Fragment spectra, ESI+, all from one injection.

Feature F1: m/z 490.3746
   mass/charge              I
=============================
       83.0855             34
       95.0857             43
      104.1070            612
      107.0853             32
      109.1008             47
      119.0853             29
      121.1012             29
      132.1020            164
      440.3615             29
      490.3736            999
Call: Likely LDGCC 16:0, CCCCCCCCCCCCCCCC(=O)OCC(O)COC(OCC[N+](C)(C)C)C(=O)[O-] or a close isomer (C26H51NO7, [M+H]+). (p = 0.78). It comes off at 382 s.
Chance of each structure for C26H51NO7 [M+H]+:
LDGCC 16:0, CCCCCCCCCCCCCCCC(=O)OCC(O)COC(OCC[N+](C)(C)C)C(=O)[O-]: 78%
other: 22%
Annotated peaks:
490.3736 C26H52NO7+ precursor
132.1020 C6H14NO2+
121.1012 C9H13+
119.0853 C9H11+
109.1008 C8H13+
107.0853 C8H11+
104.1070 C5H14NO+
95.0857 C7H11+
83.0855 C6H11+

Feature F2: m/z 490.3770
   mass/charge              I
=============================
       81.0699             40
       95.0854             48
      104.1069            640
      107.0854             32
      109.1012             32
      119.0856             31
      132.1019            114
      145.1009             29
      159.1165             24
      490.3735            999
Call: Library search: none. No formula scored well. Fragments with one fitting formula: 132.1019 C6H14NO2+, 104.1069 C5H14NO+, 95.0854 C7H11+, 81.0699 C6H9+. Commonly read as 104.1069 (choline), though other structures fit. It comes off at 381 s.

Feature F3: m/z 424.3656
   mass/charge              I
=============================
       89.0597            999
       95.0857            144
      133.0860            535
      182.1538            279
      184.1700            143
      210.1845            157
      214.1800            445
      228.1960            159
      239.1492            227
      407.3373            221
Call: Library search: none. No formula scored well. Fragments with one fitting formula: 133.0860 C6H13O3+, 95.0857 C7H11+, 89.0597 C4H9O2+. Commonly read as 133.0860 (polyethylene glycol unit), 89.0597 (polyethylene glycol unit), though other structures fit. It comes off at 380 s.

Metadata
Source given for the study: environmental samples
Instrument: Q Exactive
Extract: solid phase extraction (PPL), methanol
Method: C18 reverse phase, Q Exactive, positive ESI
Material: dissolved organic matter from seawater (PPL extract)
Title: Lab ETNP 2017 and 2018
Keywords: DOM, marine metabolomes
Accession: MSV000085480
